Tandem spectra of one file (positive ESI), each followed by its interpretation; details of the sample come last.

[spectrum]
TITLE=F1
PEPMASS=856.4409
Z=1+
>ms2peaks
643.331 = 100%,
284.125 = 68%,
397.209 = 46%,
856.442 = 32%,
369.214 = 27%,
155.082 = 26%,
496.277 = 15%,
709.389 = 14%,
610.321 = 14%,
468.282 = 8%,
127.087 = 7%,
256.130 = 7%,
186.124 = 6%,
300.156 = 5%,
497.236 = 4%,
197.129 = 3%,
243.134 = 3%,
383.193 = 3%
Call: Assigned ions: 186.124 C8H16N3O2+, 155.082 C7H11N2O2+, 127.087 C6H11N2O+. Ion C37H62N9O14+, likely [M+H]+ of C37H61N9O14; structure open. Class: Carboxylic acids and derivatives. Observed at 4.1 min.
Structure candidates for C37H61N9O14 [M+H]+, most likely first: CCC(C)C(NC(=O)C(CCC(=O)O)NC(=O)CNC(=O)C1CCCN1C(=O)C(NC(=O)C(N)CC(N)=O)C(C)C)C(=O)NC(C(=O)NC(CCC(=O)O)C(=O)O)C(C)C (in silico) (0.07); CC(C)CC(NC(=O)C(CCC(=O)O)NC(=O)CNC(=O)C1CCCN1C(=O)C(NC(=O)C(N)CC(N)=O)C(C)C)C(=O)NC(C(=O)NC(CCC(=O)O)C(=O)O)C(C)C (in silico) (0.04); none of these (0.89)

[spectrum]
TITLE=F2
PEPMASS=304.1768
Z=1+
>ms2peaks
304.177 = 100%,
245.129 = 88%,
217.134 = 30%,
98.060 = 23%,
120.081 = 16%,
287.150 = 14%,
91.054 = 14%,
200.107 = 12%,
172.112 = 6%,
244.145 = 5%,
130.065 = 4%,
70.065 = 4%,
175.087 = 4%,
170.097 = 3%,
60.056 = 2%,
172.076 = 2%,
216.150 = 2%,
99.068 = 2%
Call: Precursor loses NH3 to 287.150. Peaks explained: 287.150 C15H19N4O2+, 245.129 C14H17N2O2+, 217.134 C13H17N2O+, 120.081 C8H10N+, 98.060 C5H8NO+, 91.054 C7H7+. [M+H]+ of C15H21N5O2; probably N=C(N)NCCCC1NC(=O)C(Cc2ccccc2)NC1=O or a near isomer. Class: Carboxylic acids and derivatives. Observed at 4.0 min.
Structure candidates for C15H21N5O2 [M+H]+, most likely first: N=C(N)NCCCC1NC(=O)C(Cc2ccccc2)NC1=O (0.74); none of these (0.26)

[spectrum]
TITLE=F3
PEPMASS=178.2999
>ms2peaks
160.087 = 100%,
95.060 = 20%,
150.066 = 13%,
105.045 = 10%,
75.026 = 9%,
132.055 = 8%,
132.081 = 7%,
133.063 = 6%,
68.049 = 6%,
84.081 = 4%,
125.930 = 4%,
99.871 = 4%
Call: Unknown. Observed at 4.0 min.

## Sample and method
Sample origin: Bifidobacterium longum
Mass spectrometer: Orbitrap Fusion Lumos
Preparation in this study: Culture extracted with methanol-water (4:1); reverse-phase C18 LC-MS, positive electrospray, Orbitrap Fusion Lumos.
Treatment: GR-7 (bile salt hydrolase inhibitor) with cholic acid and deoxycholic acid
Extract: methanol-water (4:1)
Material: culture
Time: 8 hours
Method: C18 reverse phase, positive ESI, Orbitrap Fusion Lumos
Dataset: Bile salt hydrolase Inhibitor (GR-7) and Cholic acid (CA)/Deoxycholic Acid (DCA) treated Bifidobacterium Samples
